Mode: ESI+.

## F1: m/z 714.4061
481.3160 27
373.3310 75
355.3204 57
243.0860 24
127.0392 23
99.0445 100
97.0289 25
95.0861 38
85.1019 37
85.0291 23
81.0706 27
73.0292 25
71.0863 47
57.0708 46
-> Tentative composition C36H60NO13+. Energy setting: 27.5.
Peaks:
- 57.0708 C4H9+
- 71.0863 C5H11+
- 73.0292 C3H5O2+
- 81.0706 C6H9+
- 85.0291 C4H5O2+
- 85.1019 C6H13+
- 95.0861 C7H11+
- 97.0289 C5H5O2+
- 99.0445 C5H7O2+
- 127.0392 C6H7O3+
- 243.0860 C11H15O6+
- 355.3204 C22H43O3+
- 373.3310 C22H45O4+
- 481.3160 C27H45O7+

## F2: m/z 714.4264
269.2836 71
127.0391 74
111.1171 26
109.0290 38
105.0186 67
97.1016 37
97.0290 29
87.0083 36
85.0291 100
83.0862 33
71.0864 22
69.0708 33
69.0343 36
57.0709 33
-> Fragments with one fitting formula: 127.0391 C6H7O3+, 111.1171 C8H15+, 109.0290 C6H5O2+, 105.0186 C3H5O4+, 97.1016 C7H13+, 97.0290 C5H5O2+, 87.0083 C3H3O3+, 85.0291 C4H5O2+, 83.0862 C6H11+. No formula scored well. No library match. Energy setting: 27.5.

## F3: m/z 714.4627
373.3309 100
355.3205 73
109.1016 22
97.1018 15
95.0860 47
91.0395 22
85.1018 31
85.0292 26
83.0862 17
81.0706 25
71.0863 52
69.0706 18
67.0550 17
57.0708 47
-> Fragments with one fitting formula: 109.1016 C8H13+, 97.1018 C7H13+, 95.0860 C7H11+, 91.0395 C3H7O3+, 85.1018 C6H13+, 83.0862 C6H11+, 81.0706 C6H9+, 69.0706 C5H9+, 67.0550 C5H7+. No formula scored well. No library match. Energy setting: 27.5.

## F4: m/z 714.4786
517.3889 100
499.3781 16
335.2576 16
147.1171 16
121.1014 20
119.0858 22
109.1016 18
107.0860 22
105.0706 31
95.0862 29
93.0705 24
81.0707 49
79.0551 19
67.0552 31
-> Fragments with one fitting formula: 147.1171 C11H15+, 121.1014 C9H13+, 119.0858 C9H11+, 109.1016 C8H13+, 107.0860 C8H11+, 105.0706 C8H9+, 95.0862 C7H11+, 93.0705 C7H9+. No formula scored well. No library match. Energy setting: 27.5.

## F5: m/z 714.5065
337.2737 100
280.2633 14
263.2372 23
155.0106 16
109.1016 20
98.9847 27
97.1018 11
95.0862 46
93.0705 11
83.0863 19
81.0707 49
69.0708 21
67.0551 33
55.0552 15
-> Tentatively the lipid PA 36:4 (C39H69O8P, [M+NH4]+). Energy setting: 27.5.
Peaks:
- 55.0552 C4H7+
- 67.0551 C5H7+
- 69.0708 C5H9+
- 81.0707 C6H9+
- 83.0863 C6H11+
- 93.0705 C7H9+
- 95.0862 C7H11+
- 97.1018 C7H13+
- 98.9847 H4O4P+
- 109.1016 C8H13+
- 155.0106 C3H8O5P+
- 263.2372 C18H31O+
- 280.2633 C18H34NO+
- 337.2737 C21H37O3+

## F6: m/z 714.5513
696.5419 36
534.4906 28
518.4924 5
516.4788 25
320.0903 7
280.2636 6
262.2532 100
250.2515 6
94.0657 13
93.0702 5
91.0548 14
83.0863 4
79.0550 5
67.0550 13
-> Tentatively the lipid HexCer 34:2;O3 (C40H75NO9, [M+H]+). Energy setting: 27.5.
Peaks:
- 67.0550 C5H7+
- 79.0550 C6H7+
- 83.0863 C6H11+
- 91.0548 C7H7+
- 93.0702 C7H9+
- 94.0657 C6H8N+
- 262.2532 C18H32N+
- 280.2636 C18H34NO+
- 516.4788 C34H62NO2+ loss of C6H14O7
- 518.4924 C34H64NO2+ loss of C6H12O7
- 534.4906 C34H64NO3+ loss of C6H12O6
- 696.5419 C40H74NO8+ loss of H2O

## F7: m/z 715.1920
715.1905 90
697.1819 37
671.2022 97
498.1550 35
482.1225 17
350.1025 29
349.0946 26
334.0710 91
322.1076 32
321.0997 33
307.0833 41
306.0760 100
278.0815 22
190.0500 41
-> Precursor loses H2O to 697.1819, CO2 to 671.2022. Ranked ion formulas (unconfirmed): C40H31N2O11+, score 0.63. The first would be C40H30N2O11 as [M+H]+. If C40H31N2O11+: peaks explained: 697.1819 C40H29N2O10+, 671.2022 C39H31N2O9+, 498.1550 C29H24NO7+, 482.1225 C28H20NO7+, 350.1025 C20H16NO5+, 334.0710 C19H12NO5+, 322.1076 C19H16NO4+, 306.0760 C18H12NO4+, 278.0815 C17H12NO3+, 190.0500 C10H8NO3+. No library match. Energy setting: 27.5.

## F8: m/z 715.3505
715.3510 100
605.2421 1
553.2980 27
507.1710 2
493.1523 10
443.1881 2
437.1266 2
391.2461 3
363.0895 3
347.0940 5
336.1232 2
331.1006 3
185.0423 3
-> Tentative composition C33H56NaO15+. Energy setting: 27.5.
Peaks:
- 185.0423 C6H10NaO5+
- 331.1006 C12H20NaO9+
- 347.0940 C12H20NaO10+
- 363.0895 C12H20NaO11+
- 391.2461 C21H36NaO5+
- 437.1266 C15H26NaO13+
- 443.1881 C19H32NaO10+
- 493.1523 C18H30NaO14+
- 553.2980 C27H46NaO10+ loss of C6H10O5
- 715.3510 precursor

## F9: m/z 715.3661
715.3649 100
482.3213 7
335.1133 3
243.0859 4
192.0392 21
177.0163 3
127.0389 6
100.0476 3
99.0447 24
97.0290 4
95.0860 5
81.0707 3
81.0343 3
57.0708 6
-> Fragments with one fitting formula: 127.0389 C6H7O3+, 99.0447 C5H7O2+, 97.0290 C5H5O2+, 95.0860 C7H11+. No formula scored well. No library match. Energy setting: 27.5.

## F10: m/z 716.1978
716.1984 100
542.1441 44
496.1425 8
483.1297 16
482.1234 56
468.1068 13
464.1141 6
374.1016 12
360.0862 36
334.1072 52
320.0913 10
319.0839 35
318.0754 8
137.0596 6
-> Ranked ion formulas (unconfirmed): C25H38N3O21+, score 0.11. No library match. Energy setting: 27.5.

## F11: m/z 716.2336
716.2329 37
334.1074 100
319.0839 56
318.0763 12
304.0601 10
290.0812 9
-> Ranked ion formulas (unconfirmed): C38H38NO13+, score 0.55. If C38H38NO13+: main product ions: 334.1074 C20H16NO4+, 318.0763 C19H12NO4+, 304.0601 C18H10NO4+, 290.0812 C18H12NO3+. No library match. Energy setting: 27.5.

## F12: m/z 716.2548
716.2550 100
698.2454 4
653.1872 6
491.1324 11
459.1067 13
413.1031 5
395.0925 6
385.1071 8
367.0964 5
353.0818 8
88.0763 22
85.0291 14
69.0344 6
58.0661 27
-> Tentative composition C35H42NO15+. Energy setting: 27.5.
Peaks:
- 58.0661 C3H8N+
- 69.0344 C4H5O+
- 85.0291 C4H5O2+
- 88.0763 C4H10NO+
- 353.0818 C23H13O4+
- 367.0964 C24H15O4+
- 385.1071 C24H17O5+
- 491.1324 C27H23O9+
- 653.1872 C33H33O14+ loss of C2H9NO
- 698.2454 C35H40NO14+ loss of H2O
- 716.2550 precursor

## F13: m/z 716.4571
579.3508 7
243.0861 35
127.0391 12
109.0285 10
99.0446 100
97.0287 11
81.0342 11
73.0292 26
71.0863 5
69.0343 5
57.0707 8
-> Fragments with one fitting formula: 127.0391 C6H7O3+, 109.0285 C6H5O2+, 99.0446 C5H7O2+, 97.0287 C5H5O2+, 81.0342 C5H5O+. No formula scored well. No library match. Energy setting: 27.5.

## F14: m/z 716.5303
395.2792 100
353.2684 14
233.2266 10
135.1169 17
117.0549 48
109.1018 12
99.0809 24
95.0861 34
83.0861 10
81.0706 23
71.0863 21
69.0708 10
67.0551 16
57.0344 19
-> Ranked ion formulas (unconfirmed): C39H74NO10+, score 0.66. If C39H74NO10+: fragments: 395.2792 C23H39O5+, 353.2684 C21H37O4+, 233.2266 C17H29+, 135.1169 C10H15+, 117.0549 C5H9O3+, 109.1018 C8H13+, 99.0809 C6H11O+, 95.0861 C7H11+, 83.0861 C6H11+, 81.0706 C6H9+, 71.0863 C5H11+, 69.0708 C5H9+, 67.0551 C5H7+, 57.0344 C3H5O+. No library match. Energy setting: 27.5.

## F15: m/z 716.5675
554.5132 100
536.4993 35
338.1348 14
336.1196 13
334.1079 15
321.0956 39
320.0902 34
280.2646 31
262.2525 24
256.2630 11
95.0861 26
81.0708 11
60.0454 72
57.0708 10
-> Tentatively the lipid HexCer 34:1;O3 (C40H77NO9, [M+H]+). Energy setting: 27.5.
Peaks:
- 57.0708 C4H9+
- 60.0454 C2H6NO+
- 81.0708 C6H9+
- 95.0861 C7H11+
- 256.2630 C16H34NO+
- 262.2525 C18H32N+
- 280.2646 C18H34NO+
- 554.5132 C34H68NO4+ loss of C6H10O5

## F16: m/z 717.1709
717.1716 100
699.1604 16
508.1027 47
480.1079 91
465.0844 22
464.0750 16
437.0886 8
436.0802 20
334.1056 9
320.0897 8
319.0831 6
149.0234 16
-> Precursor loses H2O to 699.1604. Ranked ion formulas (unconfirmed): C39H29N2O12+, score 0.10. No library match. Energy setting: 27.5.

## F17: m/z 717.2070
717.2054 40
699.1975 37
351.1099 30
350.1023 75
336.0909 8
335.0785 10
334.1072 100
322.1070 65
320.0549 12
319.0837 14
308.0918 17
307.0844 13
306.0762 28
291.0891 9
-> Precursor loses H2O to 699.1975. Ranked ion formulas (unconfirmed): C40H33N2O11+, score 0.08. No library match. Energy setting: 27.5.

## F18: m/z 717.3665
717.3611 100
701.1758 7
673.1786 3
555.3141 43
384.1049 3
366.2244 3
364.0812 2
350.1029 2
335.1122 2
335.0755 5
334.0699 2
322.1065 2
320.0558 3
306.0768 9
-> Precursor loses C6H10O5 to 555.3141. Ranked ion formulas (unconfirmed): C30H57N2O17+, score 0.17. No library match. Energy setting: 27.5.

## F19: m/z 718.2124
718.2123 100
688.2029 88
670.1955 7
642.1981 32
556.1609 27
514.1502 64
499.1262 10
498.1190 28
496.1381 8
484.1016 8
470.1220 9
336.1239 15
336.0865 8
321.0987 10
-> Precursor loses CH2O to 688.2029, C6H10O5 to 556.1609. Ranked ion formulas (unconfirmed): C37H36NO14+, score 0.53; C29H40N3O16S+, score 0.11. If C37H36NO14+: peaks explained: 688.2029 C36H34NO13+, 642.1981 C35H32NO11+, 556.1609 C31H26NO9+, 514.1502 C29H24NO8+, 498.1190 C28H20NO8+, 496.1381 C29H22NO7+, 484.1016 C27H18NO8+, 470.1220 C27H20NO7+, 336.1239 C20H18NO4+, 336.0865 C19H14NO5+. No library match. Energy setting: 27.5.

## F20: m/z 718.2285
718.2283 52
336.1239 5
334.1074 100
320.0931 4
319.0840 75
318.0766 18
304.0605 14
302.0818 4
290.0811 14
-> Ranked ion formulas (unconfirmed): C41H36NO11+, score 0.51. The first would be C41H35NO11 as [M+H]+. If C41H36NO11+: assigned ions: 336.1239 C20H18NO4+, 334.1074 C20H16NO4+, 320.0931 C19H14NO4+, 318.0766 C19H12NO4+, 304.0605 C18H10NO4+, 302.0818 C19H12NO3+, 290.0811 C18H12NO3+. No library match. Energy setting: 27.5.

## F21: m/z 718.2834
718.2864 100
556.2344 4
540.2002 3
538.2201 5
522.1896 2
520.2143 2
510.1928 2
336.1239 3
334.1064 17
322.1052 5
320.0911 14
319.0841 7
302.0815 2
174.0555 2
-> Precursor loses C6H12O6 to 538.2201. No formula scored well. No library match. Energy setting: 27.5.

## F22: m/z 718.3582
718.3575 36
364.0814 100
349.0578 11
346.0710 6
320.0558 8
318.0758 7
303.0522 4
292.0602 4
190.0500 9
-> Ranked ion formulas (unconfirmed): C41H52NO10+, score 0.73. The first would be C41H51NO10 as [M+H]+. If C41H52NO10+: peaks explained: 364.0814 C20H14NO6+, 346.0710 C20H12NO5+, 320.0558 C18H10NO5+, 318.0758 C19H12NO4+, 292.0602 C17H10NO4+, 190.0500 C10H8NO3+. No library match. Energy setting: 27.5.

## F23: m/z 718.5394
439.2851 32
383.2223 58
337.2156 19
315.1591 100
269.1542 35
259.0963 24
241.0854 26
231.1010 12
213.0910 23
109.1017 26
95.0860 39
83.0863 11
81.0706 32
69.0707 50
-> Tentative composition C39H77NO8P+. Energy setting: 27.5.
Peaks:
- 69.0707 C5H9+
- 81.0706 C6H9+
- 83.0863 C6H11+
- 95.0860 C7H11+
- 109.1017 C8H13+
- 213.0910 C14H13O2+
- 231.1010 C14H15O3+
- 241.0854 C15H13O3+
- 259.0963 C15H15O4+
- 269.1542 C18H21O2+
- 315.1591 C19H23O4+
- 337.2156 C23H29O2+
- 383.2223 C24H31O4+

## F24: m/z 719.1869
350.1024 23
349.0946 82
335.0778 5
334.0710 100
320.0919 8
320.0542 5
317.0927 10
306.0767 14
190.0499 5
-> Ranked ion formulas (unconfirmed): C39H31N2O12+, score 0.19. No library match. Energy setting: 27.5.

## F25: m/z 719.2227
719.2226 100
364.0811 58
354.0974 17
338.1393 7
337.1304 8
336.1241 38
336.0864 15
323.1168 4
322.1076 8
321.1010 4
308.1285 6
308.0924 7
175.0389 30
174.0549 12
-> Ranked ion formulas (unconfirmed): C40H35N2O11+, score 0.17. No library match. Energy setting: 27.5.

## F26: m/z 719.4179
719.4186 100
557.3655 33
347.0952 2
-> Tentative composition C34H64NaO14+. Energy setting: 27.5.
Peaks:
- 347.0952 C12H20NaO10+
- 557.3655 C28H54NaO9+ loss of C6H10O5
- 719.4186 precursor

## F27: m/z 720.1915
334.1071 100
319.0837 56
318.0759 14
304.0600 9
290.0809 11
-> Ranked ion formulas (unconfirmed): C36H34NO15+, score 0.48. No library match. Energy setting: 27.5.

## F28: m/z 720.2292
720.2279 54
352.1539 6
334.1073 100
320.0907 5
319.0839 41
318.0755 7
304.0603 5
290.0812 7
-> Ranked ion formulas (unconfirmed): C37H38NO14+, score 0.53. If C37H38NO14+: peaks explained: 352.1539 C21H22NO4+, 334.1073 C20H16NO4+, 320.0907 C19H14NO4+, 318.0755 C19H12NO4+, 304.0603 C18H10NO4+, 290.0812 C18H12NO3+. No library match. Energy setting: 27.5.

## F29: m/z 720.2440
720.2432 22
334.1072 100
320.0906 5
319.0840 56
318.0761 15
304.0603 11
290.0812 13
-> Ranked ion formulas (unconfirmed): C41H38NO11+, score 0.24. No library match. Energy setting: 27.5.

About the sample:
Source given for the study: Coptis chinensis
Mass spectrometer: Q Exactive
Data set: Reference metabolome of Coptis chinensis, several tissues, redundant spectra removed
